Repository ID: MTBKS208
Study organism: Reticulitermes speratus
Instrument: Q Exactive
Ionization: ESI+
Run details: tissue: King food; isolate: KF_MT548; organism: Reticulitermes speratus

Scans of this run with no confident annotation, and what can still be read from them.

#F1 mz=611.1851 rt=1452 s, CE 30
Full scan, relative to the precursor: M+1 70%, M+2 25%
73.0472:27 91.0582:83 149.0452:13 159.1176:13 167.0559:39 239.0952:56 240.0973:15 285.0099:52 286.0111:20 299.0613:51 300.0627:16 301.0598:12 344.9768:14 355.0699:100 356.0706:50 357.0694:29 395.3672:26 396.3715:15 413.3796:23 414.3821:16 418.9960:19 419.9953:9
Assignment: Unknown.

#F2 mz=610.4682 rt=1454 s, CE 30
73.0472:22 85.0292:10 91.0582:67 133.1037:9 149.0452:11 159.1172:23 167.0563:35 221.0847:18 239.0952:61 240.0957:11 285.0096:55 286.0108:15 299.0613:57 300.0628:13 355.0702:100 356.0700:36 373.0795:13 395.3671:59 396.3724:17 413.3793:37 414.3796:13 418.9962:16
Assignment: Reads as siloxane background ion. Confidence 0.95. The spectrum may be mixed.

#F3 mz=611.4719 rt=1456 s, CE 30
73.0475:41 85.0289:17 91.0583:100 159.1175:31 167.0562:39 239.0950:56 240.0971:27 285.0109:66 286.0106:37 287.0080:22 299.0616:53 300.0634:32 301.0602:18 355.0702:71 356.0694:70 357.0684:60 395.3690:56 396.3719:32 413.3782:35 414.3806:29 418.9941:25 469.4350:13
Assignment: Unassigned. The spectrum may be mixed.

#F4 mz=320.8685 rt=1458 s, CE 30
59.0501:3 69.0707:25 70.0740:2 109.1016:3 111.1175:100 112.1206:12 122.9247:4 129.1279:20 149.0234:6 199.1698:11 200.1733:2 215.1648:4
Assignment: No annotation. The spectrum may be mixed.

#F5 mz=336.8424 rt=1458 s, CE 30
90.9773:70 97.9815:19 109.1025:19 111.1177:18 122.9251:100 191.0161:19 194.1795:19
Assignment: Reads as inorganic or metal-containing ion. Confidence 0.80.

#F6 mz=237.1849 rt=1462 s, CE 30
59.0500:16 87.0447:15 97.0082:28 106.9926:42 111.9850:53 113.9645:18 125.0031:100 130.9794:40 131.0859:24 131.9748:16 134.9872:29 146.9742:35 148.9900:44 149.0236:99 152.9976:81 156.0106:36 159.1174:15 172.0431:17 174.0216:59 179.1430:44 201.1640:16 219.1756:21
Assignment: Best ion formula, uncertain: C15H25O2+. Another ion of the same compound would help confirm this. Some main peaks are unassigned, so the spectrum may be mixed. The spectrum may be mixed.

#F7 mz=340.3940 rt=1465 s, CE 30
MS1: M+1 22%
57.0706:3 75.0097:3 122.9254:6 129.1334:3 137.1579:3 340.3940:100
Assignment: Composition C23H50N+; not identified further. A better scan would help confirm this.

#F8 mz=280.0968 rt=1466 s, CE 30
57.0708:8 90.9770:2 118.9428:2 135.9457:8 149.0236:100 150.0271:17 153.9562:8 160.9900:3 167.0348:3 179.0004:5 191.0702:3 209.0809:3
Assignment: Formula candidates: C17H14NO3+ (28% of fragment height). If right, neutral C17H13NO3, [M+H]+. The spectrum may be mixed.
